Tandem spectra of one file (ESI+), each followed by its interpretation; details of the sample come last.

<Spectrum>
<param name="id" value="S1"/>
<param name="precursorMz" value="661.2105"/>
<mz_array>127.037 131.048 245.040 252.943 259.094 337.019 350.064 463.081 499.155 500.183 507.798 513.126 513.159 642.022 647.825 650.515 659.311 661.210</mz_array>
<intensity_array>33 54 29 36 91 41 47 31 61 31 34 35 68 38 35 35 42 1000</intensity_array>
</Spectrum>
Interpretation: Neutral losses: C6H10O5 to 499.155. Tentative formulas, best first: C32H37O15+ 0.21. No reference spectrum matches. tR 190 s.

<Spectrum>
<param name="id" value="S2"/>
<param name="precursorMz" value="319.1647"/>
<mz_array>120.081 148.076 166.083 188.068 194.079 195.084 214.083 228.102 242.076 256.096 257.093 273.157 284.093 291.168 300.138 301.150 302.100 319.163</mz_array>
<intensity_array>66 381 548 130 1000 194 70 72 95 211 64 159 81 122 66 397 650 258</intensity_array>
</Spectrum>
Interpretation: Ion C17H23N2O4+, likely [M+H]+ of C17H22N2O4; structure open. This scan alone may not settle the call. tR 198 s.
Peaks: m/z 120.081 C8H10N+; m/z 148.076 C9H10NO+; m/z 188.068 C11H10NO2+; m/z 194.079 C10H12NO3+; m/z 228.102 C14H14NO2+; m/z 256.096 C15H14NO3+; m/z 257.093 C14H13N2O3+; m/z 273.157 C16H21N2O2+; m/z 291.168 C16H23N2O3+; m/z 319.163 C17H23N2O4+ precursor
Possible structures for C17H22N2O4 [M+H]+ (probability): 16% CCc1c(Cc2[nH]c(C(=O)O)c(C)c2CC)[nH]c(C(=O)O)c1C; 84% none of these

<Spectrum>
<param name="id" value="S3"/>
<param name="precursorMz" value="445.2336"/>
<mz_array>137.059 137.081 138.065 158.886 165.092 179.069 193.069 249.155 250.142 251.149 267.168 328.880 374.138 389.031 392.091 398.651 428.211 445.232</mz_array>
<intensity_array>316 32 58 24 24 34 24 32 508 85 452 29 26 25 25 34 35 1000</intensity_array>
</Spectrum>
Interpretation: Tentatively JBIR-94, COc1cc(CCC(=O)NCCCCNC(=O)CCc2ccc(O)c(OC)c2)ccc1O (C24H32N2O6, [M+H]+). Class: Phenols. tR 187 s.
Peaks: m/z 137.059 C8H9O2+; m/z 137.081 C5H13O4+; m/z 165.092 C10H13O2+; m/z 179.069 C10H11O3+; m/z 193.069 C7H13O6+; m/z 250.142 C14H20NO3+; m/z 251.149 C11H23O6+; m/z 267.168 C14H23N2O3+; m/z 428.211 C24H30NO6+; m/z 445.232 C24H33N2O6+ precursor
Possible structures for C24H32N2O6 [M+H]+ (probability): 51% JBIR-94, COc1cc(CCC(=O)NCCCCNC(=O)CCc2ccc(O)c(OC)c2)ccc1O; 49% none of these

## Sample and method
Source: Homo sapiens
Mass spectrometer: impact
Sample metadata: method: C18 reverse phase, ESI positive, Maxis Impact HD; material: feces; time: day 0; clinical group: healthy; extract: ethanol-water (9:1)
Project: Malawi Legume Study
